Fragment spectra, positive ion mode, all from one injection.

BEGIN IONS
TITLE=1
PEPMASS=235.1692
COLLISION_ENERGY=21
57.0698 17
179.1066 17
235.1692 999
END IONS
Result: [M+H]+ of C15H22O2, probably 3,5-Ditert-butyl-4-hydroxybenzaldehyde, CC(C)(C)c1cc(C=O)cc(C(C)(C)C)c1O. Retention 552 s.
Structure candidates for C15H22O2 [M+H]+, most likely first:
  3,5-Ditert-butyl-4-hydroxybenzaldehyde, CC(C)(C)c1cc(C=O)cc(C(C)(C)C)c1O (0.88)
  3,5-Di-tert-butylsalicylaldehyde, CC(C)(C)c1cc(C=O)c(O)c(C(C)(C)C)c1 (0.06)
  not listed (0.06)
Fragment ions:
  57.0698 C4H9+
  179.1066 C11H15O2+ (loss of C4H8)
  235.1692 C15H23O2+ (precursor)

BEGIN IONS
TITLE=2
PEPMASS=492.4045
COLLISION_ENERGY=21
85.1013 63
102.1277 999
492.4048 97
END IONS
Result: Best ion formula, uncertain: C30H54NO4+. Retention 553 s.
Fragment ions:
  85.1013 C6H13+
  102.1277 C6H16N+
  492.4048 C30H54NO4+ (precursor)

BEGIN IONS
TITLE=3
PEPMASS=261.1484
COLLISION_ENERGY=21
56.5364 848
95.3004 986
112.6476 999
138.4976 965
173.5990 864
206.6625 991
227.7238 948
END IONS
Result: The ion is C16H21O3+. Another ion of the same compound would help confirm this. Retention 554 s.

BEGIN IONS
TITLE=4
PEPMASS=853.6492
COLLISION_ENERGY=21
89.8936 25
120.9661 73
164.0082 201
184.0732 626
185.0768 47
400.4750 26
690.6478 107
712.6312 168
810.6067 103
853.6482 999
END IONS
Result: Best ion formula, uncertain: C47H92NNaO8P+. Likely class: Glycerophospholipids. What was isolated is the M+1 isotope of that ion. Retention 555 s.

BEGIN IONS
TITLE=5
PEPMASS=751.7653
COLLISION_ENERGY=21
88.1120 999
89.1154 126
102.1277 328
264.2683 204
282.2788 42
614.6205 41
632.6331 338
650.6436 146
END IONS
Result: Ranked ion formulas (unconfirmed): C48H99N2O3+ (60% of fragment height). The first would be C48H98N2O3 as [M+H]+. If C48H99N2O3+: peaks explained: 650.6436 C42H84NO3+, 282.2788 C18H36NO+, 264.2683 C18H34N+, 102.1277 C6H16N+, 88.1120 C5H14N+. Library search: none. Retention 556 s.

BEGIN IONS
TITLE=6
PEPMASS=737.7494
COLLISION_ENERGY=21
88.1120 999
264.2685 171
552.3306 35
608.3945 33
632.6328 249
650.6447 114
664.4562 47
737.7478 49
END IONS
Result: Ranked ion formulas (unconfirmed): C47H97N2O3+ (51% of fragment height). The first would be C47H96N2O3 as [M+H]+. If C47H97N2O3+: main product ions: 650.6447 C42H84NO3+, 264.2685 C18H34N+, 88.1120 C5H14N+. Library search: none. Retention 557 s.

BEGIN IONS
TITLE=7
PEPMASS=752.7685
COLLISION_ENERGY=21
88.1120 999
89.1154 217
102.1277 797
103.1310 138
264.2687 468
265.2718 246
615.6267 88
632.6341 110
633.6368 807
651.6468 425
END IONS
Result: No confident formula. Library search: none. Retention 557 s.

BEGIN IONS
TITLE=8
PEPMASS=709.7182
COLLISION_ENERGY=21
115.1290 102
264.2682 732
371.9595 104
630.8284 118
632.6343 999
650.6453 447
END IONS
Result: Tentatively the lipid Cer 45:1;O2 (C45H89NO3, [M+NH4]+). Retention 557 s.
Fragment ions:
  264.2682 C18H34N+
  632.6343 C42H82NO2+ (loss of C3H11NO)
  650.6453 C42H84NO3+ (loss of C3H9N)

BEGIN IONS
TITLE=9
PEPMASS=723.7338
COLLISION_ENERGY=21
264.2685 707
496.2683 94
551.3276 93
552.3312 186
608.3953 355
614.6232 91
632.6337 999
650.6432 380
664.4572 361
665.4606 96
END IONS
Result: Best ion formula, uncertain: C46H95N2O3+. Retention 557 s.

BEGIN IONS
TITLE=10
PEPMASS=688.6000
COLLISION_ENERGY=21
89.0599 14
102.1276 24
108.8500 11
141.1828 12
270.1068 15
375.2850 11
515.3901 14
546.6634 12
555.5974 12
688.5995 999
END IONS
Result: Best ion formula, uncertain: C42H83KNO3+. Another ion of the same compound would help confirm this. Retention 558 s.

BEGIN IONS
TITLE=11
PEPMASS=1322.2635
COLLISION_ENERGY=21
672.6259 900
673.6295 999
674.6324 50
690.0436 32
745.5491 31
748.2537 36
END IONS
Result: Best ion formula, uncertain: C84H166N2NaO6+. Much of the strong signal is not assigned to this ion. Retention 559 s.

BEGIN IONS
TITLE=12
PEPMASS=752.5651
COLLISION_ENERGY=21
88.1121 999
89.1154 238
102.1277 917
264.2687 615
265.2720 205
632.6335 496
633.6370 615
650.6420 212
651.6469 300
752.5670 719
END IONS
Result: No confident formula. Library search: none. The spectrum may be mixed. Retention 559 s.

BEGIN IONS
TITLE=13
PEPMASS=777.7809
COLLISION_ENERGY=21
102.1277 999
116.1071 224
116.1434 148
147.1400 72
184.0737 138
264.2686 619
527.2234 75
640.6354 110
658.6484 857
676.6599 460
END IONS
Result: No confident formula. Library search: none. Retention 560 s.

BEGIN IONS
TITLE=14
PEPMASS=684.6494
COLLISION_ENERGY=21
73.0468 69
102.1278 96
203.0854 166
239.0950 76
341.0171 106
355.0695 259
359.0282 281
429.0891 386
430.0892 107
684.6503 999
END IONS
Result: Best ion formula, uncertain: C42H86NO5+. This scan alone may not settle the call. Retention 561 s.

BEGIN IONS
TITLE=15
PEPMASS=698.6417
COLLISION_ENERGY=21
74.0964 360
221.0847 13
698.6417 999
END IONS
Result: Tentatively the lipid Cer 44:2;O2 (C44H85NO3, [M+Na]+). Another ion of the same compound would help confirm this. The spectrum may be mixed. Retention 561 s.
Fragment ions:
  74.0964 C4H12N+
  698.6417 C44H85NNaO3+ (precursor)

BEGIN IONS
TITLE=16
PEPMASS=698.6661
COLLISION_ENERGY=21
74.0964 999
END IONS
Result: Best ion formula, uncertain: C43H88NO5+. Retention 561 s.

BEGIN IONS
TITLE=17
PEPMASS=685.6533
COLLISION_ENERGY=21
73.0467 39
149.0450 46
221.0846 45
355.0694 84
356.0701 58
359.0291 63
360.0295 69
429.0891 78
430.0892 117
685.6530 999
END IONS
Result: Likely siloxane background ion. Retention 562 s.

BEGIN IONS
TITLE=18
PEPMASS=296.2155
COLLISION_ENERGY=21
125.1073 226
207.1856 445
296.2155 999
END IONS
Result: Ranked ion formulas (unconfirmed): C16H30N3S+ (68% of fragment height). The first would be C16H29N3S as [M+H]+. If C16H30N3S+: main product ions: 207.1856 C13H23N2+, 125.1073 C7H13N2+. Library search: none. Retention 563 s.

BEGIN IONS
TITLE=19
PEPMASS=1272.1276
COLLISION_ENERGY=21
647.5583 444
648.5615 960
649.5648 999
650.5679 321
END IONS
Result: The ion is C78H152NaO10+. Another ion of the same compound would help confirm this. Much of the strong signal is not assigned to this ion. Retention 564 s.

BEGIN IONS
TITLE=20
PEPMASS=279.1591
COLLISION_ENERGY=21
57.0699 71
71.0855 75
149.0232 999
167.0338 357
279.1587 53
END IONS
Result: [M+H]+ of C16H22O4; best candidate, uncertain: MEHP, CCCCC(CC)COC(=O)c1ccccc1C(=O)O. Likely class: Benzene and substituted derivatives. Retention 564 s.
Structure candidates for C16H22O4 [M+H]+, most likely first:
  MEHP, CCCCC(CC)COC(=O)c1ccccc1C(=O)O (0.67)
  Octyl hydrogen phthalate, CCCCCCCCOC(=O)c1ccccc1C(=O)O (0.04)
  not listed (0.29)
Fragment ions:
  57.0699 C4H9+
  71.0855 C5H11+
  149.0232 C8H5O3+
  167.0338 C8H7O4+
  279.1587 C16H23O4+ (precursor)

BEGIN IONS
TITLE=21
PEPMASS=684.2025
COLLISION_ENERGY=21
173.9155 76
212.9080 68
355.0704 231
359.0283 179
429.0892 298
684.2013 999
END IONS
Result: Likely siloxane background ion. This scan alone may not settle the call. The spectrum may be mixed. Retention 567 s.

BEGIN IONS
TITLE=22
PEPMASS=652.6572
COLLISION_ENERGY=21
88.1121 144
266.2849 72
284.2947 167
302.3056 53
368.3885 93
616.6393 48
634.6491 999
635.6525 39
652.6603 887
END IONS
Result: Probably Cer 42:0;O2, C42H85NO3, as [M+H]+. Retention 567 s.
Fragment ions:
  88.1121 C5H14N+
  266.2849 C18H36N+
  284.2947 C18H38NO+
  302.3056 C18H40NO2+
  368.3885 C24H50NO+
  616.6393 C42H82NO+ (loss of 2 H2O)
  634.6491 C42H84NO2+ (loss of H2O)
  652.6603 C42H86NO3+ (precursor)

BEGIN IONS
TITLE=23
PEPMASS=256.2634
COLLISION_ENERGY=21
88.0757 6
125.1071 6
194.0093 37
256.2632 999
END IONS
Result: The ion is C16H34NO+. Possibly formed in the source. Retention 568 s.

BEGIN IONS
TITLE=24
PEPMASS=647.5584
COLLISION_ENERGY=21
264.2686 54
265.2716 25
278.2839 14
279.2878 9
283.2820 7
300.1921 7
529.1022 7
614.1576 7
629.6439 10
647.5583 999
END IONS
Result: The ion is C39H76NaO5+. Another ion of the same compound would help confirm this. Retention 569 s.

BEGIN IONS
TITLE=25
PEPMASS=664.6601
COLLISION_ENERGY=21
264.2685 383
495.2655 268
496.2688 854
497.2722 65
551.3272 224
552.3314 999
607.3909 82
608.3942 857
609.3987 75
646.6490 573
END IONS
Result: The ion is C43H86NO3+. Much of the strong signal is not assigned to this ion. The spectrum may be mixed. Retention 571 s.

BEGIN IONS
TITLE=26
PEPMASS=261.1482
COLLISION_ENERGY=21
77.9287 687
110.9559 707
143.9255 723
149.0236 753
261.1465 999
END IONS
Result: Best ion formula, uncertain: C16H21O3+. Retention 572 s.

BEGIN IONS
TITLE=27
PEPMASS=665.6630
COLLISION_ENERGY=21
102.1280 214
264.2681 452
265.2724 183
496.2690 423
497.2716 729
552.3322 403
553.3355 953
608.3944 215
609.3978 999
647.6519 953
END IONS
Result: The ion is C43H86NO3+. What was isolated is the M+1 isotope of that ion. The spectrum may be mixed. Retention 572 s.

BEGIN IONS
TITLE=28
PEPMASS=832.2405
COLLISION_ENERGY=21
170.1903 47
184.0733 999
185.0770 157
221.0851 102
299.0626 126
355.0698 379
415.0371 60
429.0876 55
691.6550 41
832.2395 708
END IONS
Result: Likely siloxane background ion. The spectrum may be mixed. Retention 573 s.

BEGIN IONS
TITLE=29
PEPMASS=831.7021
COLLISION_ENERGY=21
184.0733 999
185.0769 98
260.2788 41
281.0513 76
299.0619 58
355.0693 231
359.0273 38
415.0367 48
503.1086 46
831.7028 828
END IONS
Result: Probably PC O-40:1, C48H96NO7P, as [M+H]+. What was isolated is the M+1 isotope of that ion. The spectrum may be mixed. Retention 574 s.

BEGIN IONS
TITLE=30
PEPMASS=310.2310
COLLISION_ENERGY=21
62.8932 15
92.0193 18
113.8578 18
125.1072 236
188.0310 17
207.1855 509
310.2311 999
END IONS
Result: [M+H]+ of C17H31N3S; best candidate, uncertain: N,N'-dicyclohexylthiomorpholine-4-carboximidamide, C1CCC(N=C(NC2CCCCC2)N2CCSCC2)CC1. This scan alone may not settle the call. Retention 575 s.
Structure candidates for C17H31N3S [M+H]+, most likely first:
  N,N'-dicyclohexylthiomorpholine-4-carboximidamide, C1CCC(N=C(NC2CCCCC2)N2CCSCC2)CC1 (0.52)
  not listed (0.48)
Fragment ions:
  125.1072 C7H13N2+
  207.1855 C13H23N2+
  310.2311 C17H32N3S+ (precursor)

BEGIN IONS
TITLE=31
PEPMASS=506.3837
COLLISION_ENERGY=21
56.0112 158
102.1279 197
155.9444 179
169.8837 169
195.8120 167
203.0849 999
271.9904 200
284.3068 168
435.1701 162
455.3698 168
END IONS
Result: Best ion formula, uncertain: C30H52NO5+. This scan alone may not settle the call. Retention 577 s.

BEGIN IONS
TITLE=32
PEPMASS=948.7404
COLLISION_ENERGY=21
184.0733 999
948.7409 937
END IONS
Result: Tentatively the lipid PC 48:5 (C56H102NO8P, [M+H]+). Retention 581 s.
Fragment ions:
  184.0733 C5H15NO4P+
  948.7409 C56H103NO8P+ (precursor)

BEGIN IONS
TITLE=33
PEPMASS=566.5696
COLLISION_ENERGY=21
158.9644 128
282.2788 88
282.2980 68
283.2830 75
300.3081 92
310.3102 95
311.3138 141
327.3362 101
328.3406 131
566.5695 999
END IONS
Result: The ion is C36H73N2O2+. What was isolated is the M+1 isotope of that ion. Retention 582 s.

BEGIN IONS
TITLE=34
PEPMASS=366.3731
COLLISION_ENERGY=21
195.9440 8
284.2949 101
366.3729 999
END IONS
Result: The ion is C24H48NO+. This scan alone may not settle the call. Retention 584 s.
Fragment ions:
  284.2949 C18H38NO+ (loss of C6H10)
  366.3729 C24H48NO+ (precursor)

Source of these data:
Source: Homo sapiens; human cytomegalovirus
Instrument: Thermo Orbitrap Exploris 240
Study design: Human foreskin fibroblasts infected with HCMV were treated with the viral DNA synthesis inhibitor phosphonoacetic acid or water vehicle. The study tests whether late viral gene expression is required for the increase in phosphatidylcholine lipids seen in infection.
Sample metadata: time: 72 hours post infection; strain: primary human foreskin fibroblasts (HFF); treatment: HCMV infection with phosphonoacetic acid; dose: 100 ug/mL; method: positive mode, reversed phase C18; material: cultured primary fibroblast cells
Dataset: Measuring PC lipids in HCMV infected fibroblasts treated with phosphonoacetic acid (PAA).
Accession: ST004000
